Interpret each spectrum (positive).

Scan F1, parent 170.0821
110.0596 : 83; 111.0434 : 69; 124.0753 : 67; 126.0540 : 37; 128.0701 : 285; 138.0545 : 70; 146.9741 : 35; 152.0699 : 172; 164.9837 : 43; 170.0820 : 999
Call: Precursor loses CH4O to 138.0545, CH2O2 to 124.0753, C2H4O2 to 110.0596. Low-mass fragments fit 152.0699 C8H10NO2+, 138.0545 C7H8NO2+, 128.0701 C6H10NO2+, 124.0753 C7H10NO+, 111.0434 C6H7O2+, 110.0596 C6H8NO+. Elutes at 1.6 min.

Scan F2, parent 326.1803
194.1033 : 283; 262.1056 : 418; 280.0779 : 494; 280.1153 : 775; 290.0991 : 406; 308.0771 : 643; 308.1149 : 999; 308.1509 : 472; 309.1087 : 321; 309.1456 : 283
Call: No annotation. Elutes at 1.7 min.

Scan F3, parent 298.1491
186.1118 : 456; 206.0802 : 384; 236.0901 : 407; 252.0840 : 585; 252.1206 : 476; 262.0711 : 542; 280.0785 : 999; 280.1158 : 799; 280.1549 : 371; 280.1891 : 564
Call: Unknown. Elutes at 1.7 min.

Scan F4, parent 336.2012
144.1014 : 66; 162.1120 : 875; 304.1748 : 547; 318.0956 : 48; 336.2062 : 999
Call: Precursor loses CH4O to 304.1748. Ranked ion formulas (unconfirmed): C15H30NO7+ (56% of fragment height). If C15H30NO7+: main product ions: 304.1748 C14H26NO6+, 162.1120 C7H16NO3+. Elutes at 1.8 min.

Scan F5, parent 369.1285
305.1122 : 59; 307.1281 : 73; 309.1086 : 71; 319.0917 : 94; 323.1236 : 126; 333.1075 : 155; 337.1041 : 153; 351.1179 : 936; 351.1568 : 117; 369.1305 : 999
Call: Precursor loses H2O to 351.1179, 2 H2O to 333.1075, CH2O2 to 323.1236. Ranked ion formulas (unconfirmed): C16H21N2O8+ (66% of fragment height). The first would be C16H20N2O8 as [M+H]+. If C16H21N2O8+: peaks explained: 351.1179 C16H19N2O7+, 333.1075 C16H17N2O6+, 323.1236 C15H19N2O6+, 319.0917 C15H15N2O6+, 307.1281 C15H19N2O5+, 305.1122 C15H17N2O5+. Elutes at 1.9 min.

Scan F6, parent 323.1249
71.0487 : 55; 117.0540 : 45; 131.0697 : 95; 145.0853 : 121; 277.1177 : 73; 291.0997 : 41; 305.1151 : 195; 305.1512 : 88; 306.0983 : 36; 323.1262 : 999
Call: Precursor loses NH3 to 306.0983, CH2O2 to 277.1177. Low-mass fragments fit 145.0853 C7H13O3+, 131.0697 C6H11O3+, 117.0540 C5H9O3+, 71.0487 C4H7O+. Elutes at 1.9 min.

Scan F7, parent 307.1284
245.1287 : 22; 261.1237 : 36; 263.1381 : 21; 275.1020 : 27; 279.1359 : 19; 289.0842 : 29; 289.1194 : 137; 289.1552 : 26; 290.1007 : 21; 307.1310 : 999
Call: Precursor loses NH3 to 290.1007, CH4O to 275.1020, CO2 to 263.1381. Elutes at 1.9 min.

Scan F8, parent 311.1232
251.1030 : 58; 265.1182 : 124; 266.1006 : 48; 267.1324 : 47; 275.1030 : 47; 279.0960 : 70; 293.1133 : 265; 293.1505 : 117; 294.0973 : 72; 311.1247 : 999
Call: Precursor loses CH4O to 279.0960, CO2 to 267.1324, CH3NO to 266.1006, CH2O2 to 265.1182. Elutes at 2.0 min.

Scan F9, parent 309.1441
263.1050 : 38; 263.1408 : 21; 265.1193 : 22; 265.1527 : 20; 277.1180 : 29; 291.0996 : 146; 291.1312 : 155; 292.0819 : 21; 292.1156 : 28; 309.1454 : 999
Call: Precursor loses CH4O to 277.1180, CO2 to 265.1527. Elutes at 2.0 min.

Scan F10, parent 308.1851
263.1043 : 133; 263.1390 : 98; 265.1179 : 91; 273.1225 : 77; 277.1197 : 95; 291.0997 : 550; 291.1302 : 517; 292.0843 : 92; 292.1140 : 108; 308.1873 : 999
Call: Likely metal adduct ion. Elutes at 2.0 min.

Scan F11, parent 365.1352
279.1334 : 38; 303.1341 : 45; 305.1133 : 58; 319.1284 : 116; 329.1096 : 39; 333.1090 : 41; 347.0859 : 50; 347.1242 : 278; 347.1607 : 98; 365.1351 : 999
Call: Precursor loses H2O to 347.1242, CH4O to 333.1090, CH2O2 to 319.1284, C2H4O2 to 305.1133. Elutes at 2.0 min.

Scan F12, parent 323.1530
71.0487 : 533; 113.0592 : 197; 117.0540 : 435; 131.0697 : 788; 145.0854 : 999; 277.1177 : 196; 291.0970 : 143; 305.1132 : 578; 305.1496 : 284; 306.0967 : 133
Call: Low-mass fragments fit 145.0854 C7H13O3+, 131.0697 C6H11O3+, 117.0540 C5H9O3+, 113.0592 C6H9O2+, 71.0487 C4H7O+. Elutes at 2.0 min.

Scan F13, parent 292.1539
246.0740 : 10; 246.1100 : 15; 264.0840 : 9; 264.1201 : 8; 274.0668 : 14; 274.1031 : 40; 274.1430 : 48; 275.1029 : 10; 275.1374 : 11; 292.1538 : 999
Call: Tentative composition C16H22NO4+. The call may need more than this one scan. Elutes at 2.0 min.

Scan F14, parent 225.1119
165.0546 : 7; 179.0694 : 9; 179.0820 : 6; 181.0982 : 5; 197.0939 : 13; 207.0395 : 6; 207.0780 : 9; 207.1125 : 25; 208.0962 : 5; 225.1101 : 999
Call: Precursor loses C2H6O to 179.0694. Elutes at 2.0 min.

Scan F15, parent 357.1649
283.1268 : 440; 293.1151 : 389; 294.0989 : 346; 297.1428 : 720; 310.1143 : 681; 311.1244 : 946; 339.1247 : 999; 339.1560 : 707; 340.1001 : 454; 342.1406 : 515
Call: Precursor loses C2H4O2 to 297.1428. Elutes at 2.0 min.

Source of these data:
Source given for the study: environmental samples
Acquired on: LTQ Orbitrap Elite
Extract: PPL solid-phase extraction
Method: positive mode DDA LC-MS/MS, LTQ Orbitrap Elite
Material: seawater dissolved organic matter
Setting: coastal pier, diel sampling
Data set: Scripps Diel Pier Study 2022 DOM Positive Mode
